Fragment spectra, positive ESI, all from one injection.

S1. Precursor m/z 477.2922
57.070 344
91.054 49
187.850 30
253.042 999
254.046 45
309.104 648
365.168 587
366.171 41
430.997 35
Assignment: Ion formula probably C28H43FO3P+. Retention 9.4 min.
Peak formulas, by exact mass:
- 365.168 = C20H27FO3P+
- 309.104 = C16H19FO3P+
- 91.054 = C7H7+
- 57.070 = C4H9+
Ranked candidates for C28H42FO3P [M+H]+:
- 0.49 CC(C)(C)c1ccc(OP(=O)(F)Oc2ccc(C(C)(C)C)cc2C(C)(C)C)c(C(C)(C)C)c1
- 0.51 not listed

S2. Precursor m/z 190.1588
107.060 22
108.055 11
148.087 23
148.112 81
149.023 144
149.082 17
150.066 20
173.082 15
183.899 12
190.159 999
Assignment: Composition C13H20N+; not identified further. This scan alone may not settle the call. Retention 9.5 min.

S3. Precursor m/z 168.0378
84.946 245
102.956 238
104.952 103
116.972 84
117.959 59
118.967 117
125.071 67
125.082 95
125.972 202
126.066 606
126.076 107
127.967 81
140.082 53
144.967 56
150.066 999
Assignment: Unknown. Retention 9.5 min.

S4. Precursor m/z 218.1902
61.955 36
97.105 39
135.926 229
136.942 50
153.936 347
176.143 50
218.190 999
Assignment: Ion formula probably C15H24N+. This scan alone may not settle the call. Retention 9.5 min.

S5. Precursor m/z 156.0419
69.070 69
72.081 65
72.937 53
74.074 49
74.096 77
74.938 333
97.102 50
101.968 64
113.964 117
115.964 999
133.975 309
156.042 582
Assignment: Likely inorganic or metal-containing ion. This scan alone may not settle the call. Retention 9.5 min.

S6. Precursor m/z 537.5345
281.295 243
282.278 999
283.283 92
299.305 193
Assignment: [M+H]+ of C34H68N2O2; a weak lead is N-[2-(hexadecanoylamino)ethyl]hexadecanamide, CCCCCCCCCCCCCCCC(=O)NCCNC(=O)CCCCCCCCCCCCCCC or something close to it. Retention 9.5 min.
Peak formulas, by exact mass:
- 299.305 = C18H39N2O+
- 282.278 = C18H36NO+
- 281.295 = C18H37N2+
Ranked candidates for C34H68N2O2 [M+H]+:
- 0.68 N-[2-(hexadecanoylamino)ethyl]hexadecanamide, CCCCCCCCCCCCCCCC(=O)NCCNC(=O)CCCCCCCCCCCCCCC
- 0.32 not listed

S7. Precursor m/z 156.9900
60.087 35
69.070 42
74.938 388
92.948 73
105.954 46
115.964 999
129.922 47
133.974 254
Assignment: Likely inorganic or metal-containing ion. Retention 9.5 min.

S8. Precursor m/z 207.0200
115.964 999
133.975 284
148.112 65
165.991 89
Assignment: Likely inorganic or metal-containing ion. This scan alone may not settle the call. Retention 9.5 min.

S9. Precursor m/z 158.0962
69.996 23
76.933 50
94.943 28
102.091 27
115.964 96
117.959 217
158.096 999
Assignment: Likely inorganic or metal-containing ion. This scan alone may not settle the call. Retention 9.6 min.

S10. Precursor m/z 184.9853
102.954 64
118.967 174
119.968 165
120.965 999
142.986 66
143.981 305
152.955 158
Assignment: Likely inorganic or metal-containing ion. Retention 9.6 min.

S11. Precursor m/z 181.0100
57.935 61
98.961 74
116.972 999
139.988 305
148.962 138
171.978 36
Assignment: Likely inorganic or metal-containing ion. Retention 9.7 min.

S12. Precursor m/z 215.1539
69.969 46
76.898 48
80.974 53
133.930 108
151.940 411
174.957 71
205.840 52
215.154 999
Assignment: Likely inorganic or metal-containing ion. This scan alone may not settle the call. Retention 9.7 min.

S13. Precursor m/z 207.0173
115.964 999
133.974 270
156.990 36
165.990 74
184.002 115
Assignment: Likely inorganic or metal-containing ion. Retention 9.7 min.

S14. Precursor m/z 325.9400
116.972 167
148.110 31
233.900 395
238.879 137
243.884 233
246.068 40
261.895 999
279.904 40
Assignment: Likely inorganic or metal-containing ion. Retention 9.7 min.

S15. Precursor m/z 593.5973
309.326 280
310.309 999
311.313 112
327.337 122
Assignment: Likely CCCCCCCCCCCCCCCCCC(=O)NCCNC(=O)CCCCCCCCCCCCCCCCC or a close isomer (C38H76N2O2, [M+H]+). Retention 9.7 min.
Peak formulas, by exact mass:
- 327.337 = C20H43N2O+
- 310.309 = C20H40NO+
- 309.326 = C20H41N2+
Ranked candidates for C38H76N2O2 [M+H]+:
- 0.75 CCCCCCCCCCCCCCCCCC(=O)NCCNC(=O)CCCCCCCCCCCCCCCCC
- 0.25 not listed

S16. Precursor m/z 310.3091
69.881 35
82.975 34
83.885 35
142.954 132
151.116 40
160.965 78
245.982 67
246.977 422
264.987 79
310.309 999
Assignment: Composition C20H40NO+; not identified further. Possibly formed in the source. Retention 10.1 min.

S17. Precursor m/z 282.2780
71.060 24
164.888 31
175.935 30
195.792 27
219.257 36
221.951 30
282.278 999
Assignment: Ion formula probably C18H36NO+. Possibly formed in the source. Retention 10.1 min.

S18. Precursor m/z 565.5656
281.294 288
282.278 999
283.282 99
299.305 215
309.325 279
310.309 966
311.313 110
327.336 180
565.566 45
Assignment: Likely N-[2-(hexadecanoylamino)ethyl]octadecanamide, CCCCCCCCCCCCCCCCCC(=O)NCCNC(=O)CCCCCCCCCCCCCCC or a close isomer (C36H72N2O2, [M+H]+). Class: Fatty Acyls. Retention 10.1 min.
Peak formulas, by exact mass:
- 565.566 = precursor
- 327.336 = C20H43N2O+
- 310.309 = C20H40NO+
- 309.325 = C20H41N2+
- 299.305 = C18H39N2O+
- 282.278 = C18H36NO+
- 281.294 = C18H37N2+
Ranked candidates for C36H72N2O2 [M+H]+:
- 0.73 N-[2-(hexadecanoylamino)ethyl]octadecanamide, CCCCCCCCCCCCCCCCCC(=O)NCCNC(=O)CCCCCCCCCCCCCCC
- 0.27 not listed

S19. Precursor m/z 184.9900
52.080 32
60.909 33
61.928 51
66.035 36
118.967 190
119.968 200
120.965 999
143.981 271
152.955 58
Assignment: Likely inorganic or metal-containing ion. Retention 10.1 min.

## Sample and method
Organism or sample type: Rattus norvegicus
Mass spectrometer: Q Exactive
Sample: setting: site MI; extract: 50% MeOH; method: C18 reverse phase, positive mode, Q Exactive; material: cecum
Data set: CMI - SEED - Cecum Metabolomics
Accession: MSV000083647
